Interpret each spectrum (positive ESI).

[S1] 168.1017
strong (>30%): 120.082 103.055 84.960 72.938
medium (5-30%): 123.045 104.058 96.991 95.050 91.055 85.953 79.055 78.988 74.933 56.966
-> Ion C9H14NO2+, likely [M+H]+ of C9H13NO2; structure open. Retention 1.2 min.
Annotated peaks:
m/z 79.055 C6H7+ (loss of C3H7NO2)
m/z 91.055 C7H7+ (loss of C2H7NO2)
m/z 95.050 C6H7O+ (loss of C3H7NO)
m/z 103.055 C8H7+ (loss of CH7NO2)
m/z 120.082 C8H10N+ (loss of CH4O2)
m/z 123.045 C7H7O2+ (loss of C2H7N)

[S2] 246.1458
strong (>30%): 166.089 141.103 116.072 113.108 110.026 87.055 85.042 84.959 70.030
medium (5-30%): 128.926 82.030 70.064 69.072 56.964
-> Small ions: 116.072 C5H10NO2+, 113.108 C6H13N2+, 87.055 C3H7N2O+, 82.030 C4H4NO+, 70.064 C4H8N+, 70.030 C3H4NO+. Retention 1.2 min.

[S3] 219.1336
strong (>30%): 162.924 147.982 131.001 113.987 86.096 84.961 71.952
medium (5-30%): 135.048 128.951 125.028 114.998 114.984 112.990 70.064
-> Ion formula probably C9H19N2O4+. This spectrum alone may not be enough to confirm it. Much of the strong signal is not assigned to this ion. Retention 1.2 min.

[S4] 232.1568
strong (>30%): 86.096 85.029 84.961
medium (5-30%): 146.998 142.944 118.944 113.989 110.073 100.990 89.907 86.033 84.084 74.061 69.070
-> Small ions: 86.096 C5H12N+, 85.029 C4H5O2+, 74.061 C3H8NO+, 69.070 C5H9+. Retention 1.3 min.

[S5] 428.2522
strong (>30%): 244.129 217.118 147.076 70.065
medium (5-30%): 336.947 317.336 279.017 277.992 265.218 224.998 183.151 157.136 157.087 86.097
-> Small ions: 157.087 C8H13O3+, 147.076 C5H11N2O3+, 86.097 C5H12N+, 70.065 C4H8N+. Retention 1.3 min.

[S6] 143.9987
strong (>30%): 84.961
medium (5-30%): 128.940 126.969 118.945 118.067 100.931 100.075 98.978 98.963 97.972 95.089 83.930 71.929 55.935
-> Neutral losses: CH3NO to 98.978. Retention 1.3 min.

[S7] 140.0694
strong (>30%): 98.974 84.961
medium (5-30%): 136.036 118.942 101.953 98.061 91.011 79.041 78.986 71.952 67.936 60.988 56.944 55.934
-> Small ions: 98.061 C5H8NO+. Retention 1.3 min.

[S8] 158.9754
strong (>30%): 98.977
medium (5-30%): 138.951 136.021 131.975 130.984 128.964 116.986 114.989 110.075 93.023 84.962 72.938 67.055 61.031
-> Unknown. Retention 1.4 min.

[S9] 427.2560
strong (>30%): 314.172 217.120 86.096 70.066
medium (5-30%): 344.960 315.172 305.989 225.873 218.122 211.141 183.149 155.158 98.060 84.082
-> Ion formula probably C20H35N4O6+. Retention 1.4 min.
Annotated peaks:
m/z 70.066 C4H8N+
m/z 84.082 C5H10N+
m/z 86.096 C5H12N+
m/z 98.060 C5H8NO+
m/z 183.149 C10H19N2O+
m/z 211.141 C6H19N4O4+
m/z 217.120 C9H17N2O4+
m/z 314.172 C14H24N3O5+ (loss of C6H11NO)
m/z 315.172 C18H23N2O3+ (loss of C2H12N2O3)
Possible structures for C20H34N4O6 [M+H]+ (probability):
CCC(C)C(N)C(=O)N1CCCC1C(=O)N1CCCC1C(=O)NC(C(=O)O)C(C)O (in silico) 8%
CC(C)CC(N)C(=O)N1CCCC1C(=O)N1CCCC1C(=O)NC(C(=O)O)C(C)O (in silico) 3%
something else 89%

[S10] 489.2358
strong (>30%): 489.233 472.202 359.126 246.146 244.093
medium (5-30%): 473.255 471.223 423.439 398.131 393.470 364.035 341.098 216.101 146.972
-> No annotation. Retention 1.4 min.

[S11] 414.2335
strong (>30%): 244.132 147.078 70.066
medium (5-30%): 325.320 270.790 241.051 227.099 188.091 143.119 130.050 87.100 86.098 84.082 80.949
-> Small ions: 86.098 C5H12N+, 70.066 C4H8N+. Retention 1.4 min.

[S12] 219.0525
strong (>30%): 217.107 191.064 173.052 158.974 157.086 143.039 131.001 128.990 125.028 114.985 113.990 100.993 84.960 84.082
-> Small ions: 84.082 C5H10N+. Retention 1.4 min.

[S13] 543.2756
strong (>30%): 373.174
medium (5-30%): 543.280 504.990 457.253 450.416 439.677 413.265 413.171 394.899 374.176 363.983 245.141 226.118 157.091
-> Ion C23H39N6O9+, likely [M+H]+ of C23H38N6O9; structure open. This scan alone may not settle the call. Retention 1.5 min.
Possible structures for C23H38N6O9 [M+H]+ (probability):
CCC(C)C(NC(=O)CN)C(=O)N1CCCC1C(=O)NC(CCC(N)=O)C(=O)NC(CCC(=O)O)C(=O)O (in silico) 10%
CC(C)CC(NC(=O)CN)C(=O)N1CCCC1C(=O)NC(CCC(N)=O)C(=O)NC(CCC(=O)O)C(=O)O (in silico) 8%
something else 82%

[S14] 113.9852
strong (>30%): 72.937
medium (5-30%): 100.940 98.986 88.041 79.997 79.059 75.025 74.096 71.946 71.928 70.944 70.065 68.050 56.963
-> Neutral losses: H2S to 79.997. Retention 1.5 min.

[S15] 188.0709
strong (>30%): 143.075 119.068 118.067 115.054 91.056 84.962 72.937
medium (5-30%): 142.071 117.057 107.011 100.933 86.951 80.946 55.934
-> Composition C11H10NO2+; not identified further. Much of the strong signal is not assigned to this ion. Retention 1.5 min.

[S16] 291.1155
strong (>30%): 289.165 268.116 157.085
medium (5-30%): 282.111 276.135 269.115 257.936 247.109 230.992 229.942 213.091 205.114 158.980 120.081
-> Neutral losses: C3H2O3 to 205.114. Retention 1.5 min.

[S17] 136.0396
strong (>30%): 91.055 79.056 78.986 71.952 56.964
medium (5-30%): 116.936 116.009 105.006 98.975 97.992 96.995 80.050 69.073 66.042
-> Ion formula probably C7H6NO2+. Much of the strong signal is not assigned to this ion. Retention 1.6 min.

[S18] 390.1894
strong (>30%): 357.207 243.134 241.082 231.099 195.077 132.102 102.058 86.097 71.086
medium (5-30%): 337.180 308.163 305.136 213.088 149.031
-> Small ions: 86.097 C5H12N+, 71.086 C5H11+. Retention 1.7 min.

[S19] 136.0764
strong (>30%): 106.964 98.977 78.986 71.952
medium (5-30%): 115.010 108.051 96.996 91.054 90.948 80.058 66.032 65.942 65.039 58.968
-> Ion formula probably C8H10NO+. Much of the strong signal is not assigned to this ion. Retention 1.8 min.

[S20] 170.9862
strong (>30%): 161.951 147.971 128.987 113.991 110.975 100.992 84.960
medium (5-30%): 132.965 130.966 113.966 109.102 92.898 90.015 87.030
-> No confident match or formula. Retention 1.9 min.

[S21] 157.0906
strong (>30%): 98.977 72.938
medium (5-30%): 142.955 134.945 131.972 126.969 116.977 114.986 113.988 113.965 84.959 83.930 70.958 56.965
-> Unassigned. Retention 1.9 min.

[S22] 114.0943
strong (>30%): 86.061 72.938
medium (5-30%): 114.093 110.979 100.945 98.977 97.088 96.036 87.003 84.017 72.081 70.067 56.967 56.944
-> Small ions: 86.061 C4H8NO+. Retention 1.9 min.

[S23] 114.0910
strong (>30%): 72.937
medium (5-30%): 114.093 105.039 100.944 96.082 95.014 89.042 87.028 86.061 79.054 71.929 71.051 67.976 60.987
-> Ion formula probably C6H12NO+. Much of the strong signal is not assigned to this ion. Retention 2.0 min.

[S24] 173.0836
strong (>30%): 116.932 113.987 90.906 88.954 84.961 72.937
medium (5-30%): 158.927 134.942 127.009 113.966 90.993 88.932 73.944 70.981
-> No confident match or formula. Retention 2.0 min.

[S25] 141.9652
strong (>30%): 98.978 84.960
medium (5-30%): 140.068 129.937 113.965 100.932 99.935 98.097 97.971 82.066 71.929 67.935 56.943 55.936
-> Unassigned. Retention 2.0 min.

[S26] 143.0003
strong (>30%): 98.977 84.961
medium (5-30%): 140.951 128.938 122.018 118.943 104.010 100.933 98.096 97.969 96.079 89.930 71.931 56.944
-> Unassigned. Retention 2.0 min.

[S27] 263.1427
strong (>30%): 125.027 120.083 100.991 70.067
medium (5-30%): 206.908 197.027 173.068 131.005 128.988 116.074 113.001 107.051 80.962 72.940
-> Unknown. Retention 2.1 min.

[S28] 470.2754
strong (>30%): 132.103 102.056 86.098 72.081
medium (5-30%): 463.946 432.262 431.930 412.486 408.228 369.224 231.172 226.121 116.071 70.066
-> Small ions: 116.071 C5H10NO2+, 102.056 C4H8NO2+, 86.098 C5H12N+, 72.081 C4H10N+, 70.066 C4H8N+. Retention 2.1 min.

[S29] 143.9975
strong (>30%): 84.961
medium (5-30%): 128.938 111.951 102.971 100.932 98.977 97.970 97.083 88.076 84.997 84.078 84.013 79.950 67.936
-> Neutral losses: CH3NO to 98.977. Retention 2.1 min.

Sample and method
Organism or sample type: Fusarium domesticum
Mass spectrometer: impact
Medium: cheese curd agar
Treatment: monoculture (no partner)
Strain: 554A
Data set: Fungi IKproject pooledbiologicalreplicates MS2
